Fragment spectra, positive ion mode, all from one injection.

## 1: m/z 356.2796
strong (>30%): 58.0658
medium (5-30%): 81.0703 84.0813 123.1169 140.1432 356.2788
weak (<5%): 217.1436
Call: Fragments with one fitting formula: 140.1432 C9H18N+, 84.0813 C5H10N+, 81.0703 C6H9+. RT = 3.6 min

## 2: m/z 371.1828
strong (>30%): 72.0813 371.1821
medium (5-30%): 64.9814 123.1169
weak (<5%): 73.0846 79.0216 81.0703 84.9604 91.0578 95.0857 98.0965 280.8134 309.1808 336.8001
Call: Fragments with one fitting formula: 72.0813 C4H10N+. RT = 3.7 min

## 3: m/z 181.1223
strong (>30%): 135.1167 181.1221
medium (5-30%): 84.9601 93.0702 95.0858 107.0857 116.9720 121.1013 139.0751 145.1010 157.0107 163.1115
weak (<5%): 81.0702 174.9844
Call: Fragments with one fitting formula: 163.1115 C11H15O+, 107.0857 C8H11+, 95.0858 C7H11+, 93.0702 C7H9+, 81.0702 C6H9+. RT = 3.7 min

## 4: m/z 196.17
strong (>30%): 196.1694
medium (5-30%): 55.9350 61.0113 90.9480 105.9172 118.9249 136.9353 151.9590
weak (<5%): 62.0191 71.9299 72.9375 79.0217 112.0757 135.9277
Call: Fragments with one fitting formula: 112.0757 C6H10NO+. RT = 3.7 min

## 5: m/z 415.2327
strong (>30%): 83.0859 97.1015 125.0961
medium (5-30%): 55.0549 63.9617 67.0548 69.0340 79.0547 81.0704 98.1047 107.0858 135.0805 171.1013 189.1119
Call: Fragments with one fitting formula: 135.0805 C9H11O+, 125.0961 C8H13O+, 107.0858 C8H11+, 97.1015 C7H13+, 83.0859 C6H11+, 81.0704 C6H9+, 79.0547 C6H7+, 69.0340 C4H5O+, 67.0548 C5H7+. RT = 3.7 min

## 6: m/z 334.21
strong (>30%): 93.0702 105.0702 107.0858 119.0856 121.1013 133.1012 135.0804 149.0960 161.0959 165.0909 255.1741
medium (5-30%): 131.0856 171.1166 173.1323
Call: Ion formula C20H29O4+; adduct and structure open. The selected precursor is its M+1 isotope peak. (p = 0.90). RT = 3.8 min

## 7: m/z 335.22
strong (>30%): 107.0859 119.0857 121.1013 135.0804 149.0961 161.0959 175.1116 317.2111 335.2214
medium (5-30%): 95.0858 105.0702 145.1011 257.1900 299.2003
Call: Fragments with one fitting formula: 161.0959 C11H13O+, 149.0961 C10H13O+, 135.0804 C9H11O+, 119.0857 C9H11+, 107.0859 C8H11+, 105.0702 C8H9+, 95.0858 C7H11+. RT = 3.8 min

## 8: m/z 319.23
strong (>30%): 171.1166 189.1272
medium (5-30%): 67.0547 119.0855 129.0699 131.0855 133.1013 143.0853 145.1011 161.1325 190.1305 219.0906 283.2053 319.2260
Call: Fragments with one fitting formula: 119.0855 C9H11+, 67.0547 C5H7+. RT = 3.8 min

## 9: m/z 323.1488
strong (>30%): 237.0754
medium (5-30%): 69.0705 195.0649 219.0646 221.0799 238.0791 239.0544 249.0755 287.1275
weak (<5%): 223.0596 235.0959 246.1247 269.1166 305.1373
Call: Fragments with one fitting formula: 69.0705 C5H9+. RT = 3.8 min

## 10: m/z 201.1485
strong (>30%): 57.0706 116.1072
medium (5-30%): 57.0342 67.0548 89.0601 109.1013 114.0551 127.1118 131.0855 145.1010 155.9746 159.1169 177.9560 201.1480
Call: Fragments with one fitting formula: 127.1118 C8H15O+, 109.1013 C8H13+, 89.0601 C4H9O2+, 67.0548 C5H7+. RT = 3.8 min

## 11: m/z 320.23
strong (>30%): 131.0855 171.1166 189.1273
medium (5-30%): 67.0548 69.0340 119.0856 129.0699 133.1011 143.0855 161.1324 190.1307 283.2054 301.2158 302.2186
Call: Ion formula C20H31O3+; adduct and structure open. The selected precursor is its M+1 isotope peak. (p = 0.94). RT = 3.8 min

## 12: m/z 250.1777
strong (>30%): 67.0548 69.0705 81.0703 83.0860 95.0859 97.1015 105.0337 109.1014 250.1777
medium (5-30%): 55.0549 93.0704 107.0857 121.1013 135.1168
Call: Fragments with one fitting formula: 109.1014 C8H13+, 97.1015 C7H13+, 95.0859 C7H11+, 83.0860 C6H11+, 81.0703 C6H9+, 69.0705 C5H9+, 67.0548 C5H7+. RT = 3.9 min

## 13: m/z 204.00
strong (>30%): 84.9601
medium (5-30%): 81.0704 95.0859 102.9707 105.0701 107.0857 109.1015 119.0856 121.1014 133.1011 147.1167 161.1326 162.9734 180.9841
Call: Reads as calcium adduct ion (CaC5H10NO3S+). (p = 0.53). RT = 3.9 min

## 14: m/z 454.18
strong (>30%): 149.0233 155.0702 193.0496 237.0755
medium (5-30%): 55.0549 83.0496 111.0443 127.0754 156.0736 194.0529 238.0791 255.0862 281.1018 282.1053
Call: Ion formula probably C22H29O10+. The selected precursor is its M+1 isotope peak. (p = 0.69). RT = 3.9 min

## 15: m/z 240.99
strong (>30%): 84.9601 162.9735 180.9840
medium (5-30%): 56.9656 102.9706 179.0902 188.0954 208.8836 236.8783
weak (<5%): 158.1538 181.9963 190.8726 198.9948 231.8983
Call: Likely inorganic or metal-containing ion. (p = 0.80). RT = 4.0 min

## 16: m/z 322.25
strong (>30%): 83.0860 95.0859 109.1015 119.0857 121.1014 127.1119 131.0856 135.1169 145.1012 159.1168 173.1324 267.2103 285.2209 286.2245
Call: Fragments with one fitting formula: 173.1324 C13H17+, 159.1168 C12H15+, 131.0856 C10H11+, 127.1119 C8H15O+, 119.0857 C9H11+, 109.1015 C8H13+, 95.0859 C7H11+, 83.0860 C6H11+. RT = 4.0 min

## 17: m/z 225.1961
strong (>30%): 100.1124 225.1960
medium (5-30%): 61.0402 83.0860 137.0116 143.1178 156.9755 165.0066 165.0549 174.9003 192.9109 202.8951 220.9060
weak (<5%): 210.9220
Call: Fragments with one fitting formula: 143.1178 C7H15N2O+, 100.1124 C6H14N+, 83.0860 C6H11+. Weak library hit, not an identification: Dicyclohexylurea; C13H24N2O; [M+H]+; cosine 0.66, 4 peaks. RT = 4.0 min

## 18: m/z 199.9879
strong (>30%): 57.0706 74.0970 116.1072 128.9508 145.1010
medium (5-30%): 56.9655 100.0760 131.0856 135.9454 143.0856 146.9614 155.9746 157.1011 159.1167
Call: Reads as iron adduct ion (FeC5H8N2O3+). (p = 0.96). RT = 4.0 min

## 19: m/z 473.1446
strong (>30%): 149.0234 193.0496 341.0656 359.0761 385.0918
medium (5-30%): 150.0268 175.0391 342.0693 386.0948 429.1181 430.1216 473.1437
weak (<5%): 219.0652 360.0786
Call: Not annotated. RT = 4.0 min

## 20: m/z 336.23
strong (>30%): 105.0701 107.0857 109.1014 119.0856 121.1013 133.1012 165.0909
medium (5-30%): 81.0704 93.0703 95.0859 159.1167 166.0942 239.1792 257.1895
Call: Fragments with one fitting formula: 159.1167 C12H15+, 119.0856 C9H11+, 109.1014 C8H13+, 107.0857 C8H11+, 105.0701 C8H9+, 95.0859 C7H11+, 93.0703 C7H9+, 81.0704 C6H9+. RT = 4.1 min

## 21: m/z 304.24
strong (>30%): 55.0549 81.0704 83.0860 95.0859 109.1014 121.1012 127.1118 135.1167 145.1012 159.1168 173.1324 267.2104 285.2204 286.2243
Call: Fragments with one fitting formula: 173.1324 C13H17+, 159.1168 C12H15+, 127.1118 C8H15O+, 109.1014 C8H13+, 95.0859 C7H11+, 83.0860 C6H11+, 81.0704 C6H9+. RT = 4.1 min

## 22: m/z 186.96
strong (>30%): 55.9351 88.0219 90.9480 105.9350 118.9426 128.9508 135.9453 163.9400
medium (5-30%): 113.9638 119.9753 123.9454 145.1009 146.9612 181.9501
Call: Likely inorganic or metal-containing ion. (p = 0.80). RT = 4.1 min

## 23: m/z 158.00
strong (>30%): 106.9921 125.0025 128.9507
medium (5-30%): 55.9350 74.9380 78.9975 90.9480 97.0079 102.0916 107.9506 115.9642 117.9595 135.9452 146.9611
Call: Likely inorganic or metal-containing ion. (p = 0.80). RT = 4.1 min

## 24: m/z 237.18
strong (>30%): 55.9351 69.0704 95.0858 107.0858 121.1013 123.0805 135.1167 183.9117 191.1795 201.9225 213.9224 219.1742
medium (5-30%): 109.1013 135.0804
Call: No confident match or formula. RT = 4.1 min

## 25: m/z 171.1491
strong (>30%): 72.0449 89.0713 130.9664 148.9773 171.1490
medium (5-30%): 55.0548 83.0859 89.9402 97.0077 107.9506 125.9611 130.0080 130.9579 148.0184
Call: Fragments with one fitting formula: 89.0713 C3H9N2O+, 83.0859 C6H11+, 72.0449 C3H6NO+, 55.0548 C4H7+. RT = 4.1 min

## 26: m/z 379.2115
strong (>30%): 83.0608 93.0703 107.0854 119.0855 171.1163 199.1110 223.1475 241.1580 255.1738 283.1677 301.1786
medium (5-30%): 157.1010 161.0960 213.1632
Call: Fragments with one fitting formula: 157.1010 C12H13+, 119.0855 C9H11+, 107.0854 C8H11+, 93.0703 C7H9+, 83.0608 C4H7N2+. RT = 4.1 min

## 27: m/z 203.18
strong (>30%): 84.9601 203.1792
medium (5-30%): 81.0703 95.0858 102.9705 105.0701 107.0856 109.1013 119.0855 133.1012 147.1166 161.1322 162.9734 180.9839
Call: Fragments with one fitting formula: 161.1322 C12H17+, 119.0855 C9H11+, 109.1013 C8H13+, 107.0856 C8H11+, 105.0701 C8H9+, 95.0858 C7H11+, 81.0703 C6H9+. RT = 4.1 min

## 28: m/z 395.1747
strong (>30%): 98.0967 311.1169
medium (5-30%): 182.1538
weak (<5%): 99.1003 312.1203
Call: Fragments with one fitting formula: 98.0967 C6H12N+. RT = 4.1 min

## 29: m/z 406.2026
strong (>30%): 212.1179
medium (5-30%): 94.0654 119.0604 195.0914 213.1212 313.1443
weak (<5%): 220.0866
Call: Fragments with one fitting formula: 119.0604 C7H7N2+, 94.0654 C6H8N+. RT = 4.1 min

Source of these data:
Organism: Euphorbiaceae
MS platform: Q-Exactive Plus
Preparation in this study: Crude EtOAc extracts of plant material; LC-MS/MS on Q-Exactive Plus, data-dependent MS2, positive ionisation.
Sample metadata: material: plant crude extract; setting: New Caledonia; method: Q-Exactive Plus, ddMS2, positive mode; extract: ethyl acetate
Study: New Caledonian Euphorbiaceae part2
